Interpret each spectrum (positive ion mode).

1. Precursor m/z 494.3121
# over 20%
209.117 [C12H17O3+ (piece *C(C)(C)c1ccc(OCC(O)CO)cc1)],135.080 [C9H11O+]
# up to 20%
173.096 [C12H13O+],210.120,107.049 [C7H7O+]
Likely CCCCOCCOCC(O)COc1ccc(C(C)(C)c2ccc(OCC(O)CO)cc2)cc1 (C27H40O7, [M+NH4]+). Confidence 0.78. RT 5.7 min.
Ranked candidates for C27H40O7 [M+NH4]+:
  CCCCOCCOCC(O)COc1ccc(C(C)(C)c2ccc(OCC(O)CO)cc2)cc1 (0.78)
  something else (0.22)

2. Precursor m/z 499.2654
# over 20%
499.266 [precursor]
# up to 20%
235.132 [C14H19O3+],107.049 [C7H7O+],203.106 [C13H15O2+],139.039 [C7H7O3+],168.101,265.105,107.085 [C8H11+],147.117 [C11H15+],119.085 [C9H11+],159.117 [C12H15+],481.091,121.101,236.135,95.085 [C7H11+],109.101 [C8H13+],133.101 [C10H13+],133.065 [C9H9O+],175.112 [C12H15O+],123.080 [C8H11O+],83.049 [C5H7O+],207.137 [C13H19O2+],453.224 [C25H34NaO6+ (C2H6O lost)],173.132 [C13H17+],189.127 [C13H17O+],81.070 [C6H9+],157.101 [C12H13+],123.117 [C9H15+]
Tentative composition C27H40NaO7+. A better scan would help confirm this. Confidence 0.72. RT 5.7 min.

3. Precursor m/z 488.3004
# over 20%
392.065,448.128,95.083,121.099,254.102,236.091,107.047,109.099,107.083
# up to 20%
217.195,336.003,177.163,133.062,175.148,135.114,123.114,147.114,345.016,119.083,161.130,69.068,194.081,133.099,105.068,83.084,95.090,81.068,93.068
Composition C28H42NO6+; not identified further. A better scan would help confirm this. Some main peaks are unassigned, so the spectrum may be mixed. RT 5.7 min.

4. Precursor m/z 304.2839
# over 20%
304.284 [precursor],113.059 [C6H9O2+ (C11H29NO lost)],256.263 [C16H34NO+ (CH4O2 lost)],287.164
# up to 20%
219.101,122.081 [C4H12NO3+ (C13H26 lost)],74.060 [C3H8NO+],173.096,88.076 [C4H10NO+],56.050 [C3H6N+],175.111,58.065 [C3H8N+],107.085 [C8H11+ (C9H27NO3 lost)],201.091,118.086 [C5H12NO2+ (C12H26O lost)],114.063,57.070 [C4H9+],257.266
[M+H]+ of C17H37NO3; a weak lead is N,N-bis(2-hydroxyethyl)tridecan-1-amine oxide, CCCCCCCCCCCCC[N+]([O-])(CCO)CCO or something close to it. Class: Organonitrogen compounds. Confidence 0.56. RT 5.7 min.
Ranked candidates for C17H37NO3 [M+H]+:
  N,N-bis(2-hydroxyethyl)tridecan-1-amine oxide, CCCCCCCCCCCCC[N+]([O-])(CCO)CCO (0.56)
  something else (0.44)

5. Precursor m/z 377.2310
# over 20%
377.231 [precursor],123.044 [C7H7O2+],103.086,86.060,95.049 [C6H7O+],223.169 [C14H23O2+ (C8H10O3 lost)],359.221 [C22H31O4+ (H2O lost)],155.070 [C8H11O3+],327.195 [C21H27O3+ (CH6O2 lost)],309.184 [C21H25O2+ (CH8O3 lost)],107.085 [C8H11+],95.085 [C7H11+],205.159 [C14H21O+ (C8H12O4 lost)],81.070 [C6H9+],107.049 [C7H7O+],299.200 [C20H27O2+ (C2H6O3 lost)]
# up to 20%
201.091 [C13H13O2+ (C9H20O3 lost)],317.208,281.189 [C20H25O+ (C2H8O4 lost)],341.210 [C22H29O3+ (2 H2O lost)],211.111,109.101 [C8H13+],345.205 [C21H29O4+ (CH4O lost)],125.060 [C7H9O2+],177.088,235.131,145.101 [C11H13+],125.096 [C8H13O+]
C22H33O5+; most likely C22H32O5 as [M+H]+. No structure assigned. Confidence 0.83. RT 5.7 min.

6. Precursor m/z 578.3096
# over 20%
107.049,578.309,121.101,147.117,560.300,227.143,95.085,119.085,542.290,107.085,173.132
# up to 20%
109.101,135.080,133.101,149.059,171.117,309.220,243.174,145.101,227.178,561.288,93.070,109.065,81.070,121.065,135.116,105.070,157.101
Precursor loses H2O to 560.300, 2 H2O to 542.290. Candidate ion formulas, none certain: C34H44NO7+, score 0.87. Assuming C34H44NO7+: assigned ions: 560.300 C34H42NO6+, 542.290 C34H40NO5+, 309.220 C22H29O+, 243.174 C17H23O+, 227.178 C17H23+, 227.143 C16H19O+, 173.132 C13H17+, 171.117 C13H15+, 157.101 C12H13+, 149.059 C9H9O2+, 147.117 C11H15+, 145.101 C11H13+, 135.116 C10H15+, 135.080 C9H11O+, 133.101 C10H13+, 121.065 C8H9O+, 119.085 C9H11+, 109.101 C8H13+, 109.065 C7H9O+, 107.085 C8H11+, 107.049 C7H7O+, 105.070 C8H9+, 95.085 C7H11+, 93.070 C7H9+, 81.070 C6H9+. RT 5.7 min.

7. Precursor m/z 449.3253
# over 20%
253.195,449.325 [precursor],85.065 [C5H9O+],113.059 [C6H9O2+],431.314 [C27H43O4+ (H2O lost)],393.069,271.205 [C19H27O+ (C8H18O4 lost)],413.303 [C27H41O3+ (2 H2O lost)],395.293 [C27H39O2+ (3 H2O lost)],283.241 [C21H31+ (C6H14O5 lost)]
# up to 20%
412.292,143.106 [C8H15O2+],377.283 [C27H37O+ (H8O4 lost)],254.198,121.101,269.190,67.054 [C5H7+],432.318,251.179,392.065,107.085 [C8H11+],159.117 [C12H15+],95.085 [C7H11+],373.273 [C24H37O3+ (C3H8O2 lost)],147.116 [C11H15+],131.070 [C6H11O3+],173.132 [C13H17+],95.049 [C6H7O+]
Tentative composition C27H45O5+. Confidence 0.59. RT 5.7 min.

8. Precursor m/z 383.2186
# over 20%
383.218 [precursor],229.156 [C14H22NaO+ (C8H10O3 lost)],177.052 [C8H10NaO3+]
# up to 20%
351.113,323.118,107.049 [C7H7O+],249.065,95.085 [C7H11+],230.159,109.101 [C8H13+],81.070 [C6H9+],134.096,352.116,107.085 [C8H11+],121.101,119.085 [C9H11+],67.054 [C5H7+],111.080 [C7H11O+],147.116 [C11H15+],93.070 [C7H9+],324.121,133.101 [C10H13+]
C22H32NaO4+; most likely C22H32O4 as [M+Na]+. No structure assigned. A better scan would help confirm this. Confidence 0.91. RT 5.7 min.

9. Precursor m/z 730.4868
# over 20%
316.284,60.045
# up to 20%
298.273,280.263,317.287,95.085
Candidate ion formulas, none certain: C42H68NO9+, score 0.72. The first would be C42H67NO9 as [M+H]+. Assuming C42H68NO9+: fragment formulas: 316.284 C18H38NO3+, 298.273 C18H36NO2+, 280.263 C18H34NO+, 95.085 C7H11+, 60.045 C2H6NO+. RT 5.7 min.

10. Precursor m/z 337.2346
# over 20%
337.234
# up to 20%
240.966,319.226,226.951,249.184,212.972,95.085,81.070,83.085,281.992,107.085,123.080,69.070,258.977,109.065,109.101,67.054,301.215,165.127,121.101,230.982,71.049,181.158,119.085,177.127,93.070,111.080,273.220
Tentative composition C18H34NaO4+. A better scan would help confirm this. RT 5.8 min.

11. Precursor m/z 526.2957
# over 20%
253.158 [C18H21O+],107.049 [C7H7O+]
# up to 20%
526.295 [precursor],508.283 [C34H38NO3+ (H2O lost)],254.161,402.243 [C27H32NO2+ (C7H8O2 lost)],254.118,235.149 [C18H19+],293.225 [C22H29+],183.117 [C14H15+],255.174 [C18H23O+],171.116 [C13H15+]
Tentative composition C34H40NO4+. Confidence 0.85. RT 5.8 min.

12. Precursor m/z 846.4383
# over 20%
119.085 [C9H11+],135.080 [C9H11O+]
# up to 20%
415.211 [C24H31O6+],120.089,281.138 [C15H21O5+]
[2M+NH4]+ of C24H30O6; a weak lead is Dimethyldibenzylidene sorbitol, Cc1ccc(C2OC3COC(c4ccc(C)c(C)c4)OC3C(C(O)CO)O2)cc1C or something close to it. This ion alone may not settle the call. Confidence 0.51. RT 5.8 min.

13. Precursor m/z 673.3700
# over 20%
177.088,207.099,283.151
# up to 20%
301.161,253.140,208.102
Candidate ion formulas, none certain: C39H54NaO8+, score 0.31. RT 5.8 min.

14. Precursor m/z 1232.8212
# over 20%
608.400,453.306,481.301,194.117 [C11H16NO2+],114.055 [C5H8NO2+]
# up to 20%
609.402,157.097 [C7H13N2O2+],213.159 [C11H21N2O2+],482.304,368.253 [C19H34N3O4+],271.165 [C13H23N2O4+],454.309,340.222 [C17H30N3O4+],175.107 [C7H15N2O3+],100.112 [C6H14N+],86.060 [C4H8NO+],212.128 [C11H18NO3+]
C62H110N11O14+; most likely C31H53N5O7 as [2M+NH4]+. No structure assigned. Class: Peptidomimetics. This ion alone may not settle the call. Confidence 0.92. RT 5.8 min.

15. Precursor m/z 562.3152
# over 20%
107.049 [C7H7O+],562.317 [precursor],147.117 [C11H15+],544.309,526.298,119.085 [C9H11+],227.179 [C17H23+],173.132 [C13H17+]
# up to 20%
171.116 [C13H15+],121.101,509.269 [C34H37O4+ (2 H2O + NH3 lost)],293.227 [C22H29+],107.085 [C8H11+],133.101 [C10H13+],109.101 [C8H13+],95.085 [C7H11+],225.163 [C17H21+],185.132 [C14H17+],157.101 [C12H13+],255.175 [C18H23O+],323.678,145.101 [C11H13+],175.148 [C13H19+],527.289,187.148 [C14H19+],183.117 [C14H15+],81.070 [C6H9+],123.117 [C9H15+]
Tentative composition C34H44NO6+. Confidence 0.60. RT 5.8 min.

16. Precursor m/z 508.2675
# over 20%
107.049 [C7H7O+],508.271 [precursor],490.257 [C30H36NO5+ (H2O lost)],255.174 [C18H23O+],472.249 [C30H34NO4+ (2 H2O lost)],119.085 [C9H11+],283.169 [C19H23O2+],147.117 [C11H15+],175.148 [C13H19+],229.195 [C17H25+],241.158 [C17H21O+]
# up to 20%
257.190 [C18H25O+],432.216 [C27H30NO4+ (C3H8O2 lost)],269.154 [C18H21O2+],95.085 [C7H11+],145.101 [C11H13+],189.127 [C13H17O+],109.101 [C8H13+],225.127 [C16H17O+],173.132 [C13H17+],227.179 [C17H23+],253.159 [C18H21O+],445.237 [C29H33O4+ (CH5NO2 lost)],157.101 [C12H13+],491.259,107.085 [C8H11+],473.237,121.101
C30H38NO6+; most likely C30H37NO6 as [M+H]+. No structure assigned. Confidence 0.76. RT 5.8 min.

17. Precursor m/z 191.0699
# over 20%
191.070 [precursor],133.065 [C9H9O+ (C2H2O2 lost)]
# up to 20%
174.055,159.117,105.070 [C8H9+ (C3H2O3 lost)],131.085,149.096,95.049 [C6H7O+ (C5H4O2 lost)],151.039 [C8H7O3+ (C3H4 lost)],175.111,167.977,134.068,91.054 [C7H7+ (C4H4O3 lost)],149.023 [C8H5O3+ (C3H6 lost)],107.085 [C8H11+ (C3O3 lost)],135.117
Tentative composition C11H11O3+. Possibly formed in the source. Confidence 0.78. RT 5.8 min.

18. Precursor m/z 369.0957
# over 20%
369.096 [precursor]
# up to 20%
351.086 [C20H15O6+ (H2O lost)],341.101 [C19H17O6+ (CO lost)],313.070 [C17H13O6+ (C3H4O lost)],339.086 [C19H15O6+ (CH2O lost)],340.093 [C19H16O6+•],352.089,294.214,325.070 [C18H13O6+ (C2H4O lost)],336.062,326.076,341.064 [C18H13O7+ (C2H4 lost)],69.070 [C5H9+],101.096,323.091 [C19H15O5+ (CH2O2 lost)],311.055 [C17H11O6+ (C3H6O lost)],177.088,107.049 [C7H7O+],314.075,342.104,95.085,109.101,354.072
C20H17O7+; most likely C20H16O7 as [M+H]+. No structure assigned. Class: Anthracenes. Confidence 0.87. RT 5.8 min.
Ranked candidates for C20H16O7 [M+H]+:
  COc1cc(O)c2c(c1)C(=O)c1cc(OC)c3c(c1C2=O)OC1OCCC31 (0.07)
  6,8-O-Dimethylversicolorin B, COc1cc(OC)c2c(c1)C(=O)c1cc3c(c(O)c1C2=O)C1CCOC1O3 (0.04)
  Aversin, COc1cc(O)c2c(c1)C(=O)c1cc3c(c(OC)c1C2=O)C1CCOC1O3 (0.03)
  something else (0.86)

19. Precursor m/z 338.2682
# over 20%
320.258 [C20H34NO2+ (H2O lost)],62.060 [C2H8NO+],240.195 [C14H26NO2+ (C6H10O lost)],240.966,222.185 [C14H24NO+ (C6H12O2 lost)],338.269 [precursor],99.080 [C6H11O+],71.085 [C5H11+]
# up to 20%
179.143 [C12H19O+ (C8H17NO2 lost)],321.265 [C20H35NO2+•],226.951,95.085 [C7H11+],81.070 [C6H9+],93.070 [C7H9+],135.117 [C10H15+],161.132 [C12H17+ (C8H19NO3 lost)],212.971,151.112 [C10H15O+ (C10H21NO2 lost)],121.101,107.085 [C8H11+],277.216 [C18H29O2+ (C2H7NO lost)],281.993
Likely the lipid NAE 18:3;O (C20H35NO3, [M+H]+). Confidence 0.82. RT 5.9 min.

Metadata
Organism or sample type: Alternaria
Instrument: Q Exactive
Sample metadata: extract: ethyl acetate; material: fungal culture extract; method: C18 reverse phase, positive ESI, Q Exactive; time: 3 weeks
Study: Chemical and Genetic Fungal Diversity
Tags: LCMS, ALTERNARIA
Accession: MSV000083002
